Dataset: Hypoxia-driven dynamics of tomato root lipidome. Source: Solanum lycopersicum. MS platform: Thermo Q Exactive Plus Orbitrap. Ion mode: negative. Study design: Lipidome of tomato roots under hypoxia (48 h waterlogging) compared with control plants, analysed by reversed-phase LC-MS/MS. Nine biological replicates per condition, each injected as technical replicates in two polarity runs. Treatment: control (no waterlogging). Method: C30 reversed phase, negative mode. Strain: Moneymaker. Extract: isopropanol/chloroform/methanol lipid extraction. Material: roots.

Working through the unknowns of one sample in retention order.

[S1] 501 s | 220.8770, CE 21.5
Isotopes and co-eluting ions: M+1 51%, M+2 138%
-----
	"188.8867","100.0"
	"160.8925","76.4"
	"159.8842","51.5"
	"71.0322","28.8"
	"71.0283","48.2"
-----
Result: Likely inorganic or metal-containing ion.

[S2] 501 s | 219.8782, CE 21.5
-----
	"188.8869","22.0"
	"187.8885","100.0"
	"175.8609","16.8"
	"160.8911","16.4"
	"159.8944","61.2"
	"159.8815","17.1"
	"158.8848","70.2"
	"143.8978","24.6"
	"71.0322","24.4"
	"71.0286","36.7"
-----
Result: Likely inorganic or metal-containing ion.

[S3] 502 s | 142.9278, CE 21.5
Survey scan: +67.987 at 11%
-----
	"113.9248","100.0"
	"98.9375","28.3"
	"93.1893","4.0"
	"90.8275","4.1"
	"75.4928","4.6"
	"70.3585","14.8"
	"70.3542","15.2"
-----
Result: Likely inorganic or metal-containing ion. This scan alone may not settle the call.

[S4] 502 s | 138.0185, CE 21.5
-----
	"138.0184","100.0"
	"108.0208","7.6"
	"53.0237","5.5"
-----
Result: Likely inorganic or metal-containing ion. This scan alone may not settle the call.

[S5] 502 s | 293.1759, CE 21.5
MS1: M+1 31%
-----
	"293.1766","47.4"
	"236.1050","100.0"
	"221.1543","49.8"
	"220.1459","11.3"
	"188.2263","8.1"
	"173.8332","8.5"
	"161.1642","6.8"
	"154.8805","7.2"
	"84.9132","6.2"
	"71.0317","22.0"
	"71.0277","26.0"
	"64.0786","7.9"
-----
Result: Ion C17H25O4-, likely [M-H]- of C17H26O4; structure open. This scan alone may not settle the call.
Peak formulas, by exact mass: 220.1459 C14H20O2-•; 221.1543 C14H21O2- (C3H4O2 lost); 236.1050 C13H16O4-•; 293.1766 C17H25O4- precursor

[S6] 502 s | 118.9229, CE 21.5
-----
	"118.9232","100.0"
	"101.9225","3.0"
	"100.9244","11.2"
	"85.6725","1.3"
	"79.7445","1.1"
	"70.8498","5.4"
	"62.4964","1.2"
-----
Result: Likely inorganic or metal-containing ion. This scan alone may not settle the call. The spectrum may be mixed.

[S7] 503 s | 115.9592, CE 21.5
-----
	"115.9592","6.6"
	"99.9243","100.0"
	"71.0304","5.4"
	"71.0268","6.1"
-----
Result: Likely inorganic or metal-containing ion. This scan alone may not settle the call. The spectrum may be mixed.

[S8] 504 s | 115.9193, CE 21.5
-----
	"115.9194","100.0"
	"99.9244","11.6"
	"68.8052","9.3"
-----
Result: Likely inorganic or metal-containing ion. This scan alone may not settle the call.

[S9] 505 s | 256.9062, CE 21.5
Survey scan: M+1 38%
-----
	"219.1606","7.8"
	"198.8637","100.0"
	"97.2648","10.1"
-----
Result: Likely inorganic or metal-containing ion. This scan alone may not settle the call.

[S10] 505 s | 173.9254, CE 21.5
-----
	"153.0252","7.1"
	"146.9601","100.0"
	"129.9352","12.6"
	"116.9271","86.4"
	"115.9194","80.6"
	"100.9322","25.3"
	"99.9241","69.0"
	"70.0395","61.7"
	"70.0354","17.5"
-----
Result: Likely inorganic or metal-containing ion.

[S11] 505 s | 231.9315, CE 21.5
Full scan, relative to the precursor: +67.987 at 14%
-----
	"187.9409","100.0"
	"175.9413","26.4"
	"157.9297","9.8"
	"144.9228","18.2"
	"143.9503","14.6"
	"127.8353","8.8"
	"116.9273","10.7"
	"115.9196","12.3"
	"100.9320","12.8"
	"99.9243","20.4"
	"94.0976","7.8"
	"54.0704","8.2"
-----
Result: Likely inorganic or metal-containing ion.

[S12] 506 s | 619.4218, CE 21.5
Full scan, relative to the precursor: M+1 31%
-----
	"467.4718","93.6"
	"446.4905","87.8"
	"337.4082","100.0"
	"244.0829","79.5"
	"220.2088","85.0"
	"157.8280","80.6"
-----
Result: Best ion formula, uncertain: C36H59O8-. This scan alone may not settle the call. Much of the strong signal is not assigned to this ion.

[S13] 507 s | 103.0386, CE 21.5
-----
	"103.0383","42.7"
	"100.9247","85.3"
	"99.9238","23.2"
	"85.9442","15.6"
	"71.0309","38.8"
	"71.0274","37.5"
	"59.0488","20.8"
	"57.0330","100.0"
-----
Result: Neutral losses: CH2O2 to 57.0330. The spectrum may be mixed.

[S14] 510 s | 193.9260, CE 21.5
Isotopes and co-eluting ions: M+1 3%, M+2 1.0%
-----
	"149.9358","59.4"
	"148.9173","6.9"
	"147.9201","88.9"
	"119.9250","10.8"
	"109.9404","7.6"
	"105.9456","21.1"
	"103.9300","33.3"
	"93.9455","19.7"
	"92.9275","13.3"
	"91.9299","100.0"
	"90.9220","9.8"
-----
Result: Likely inorganic or metal-containing ion.

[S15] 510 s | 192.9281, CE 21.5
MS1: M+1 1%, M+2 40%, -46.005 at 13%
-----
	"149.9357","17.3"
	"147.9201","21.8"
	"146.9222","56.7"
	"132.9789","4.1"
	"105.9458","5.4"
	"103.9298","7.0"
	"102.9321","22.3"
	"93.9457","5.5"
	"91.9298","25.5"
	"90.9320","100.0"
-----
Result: Likely inorganic or metal-containing ion.
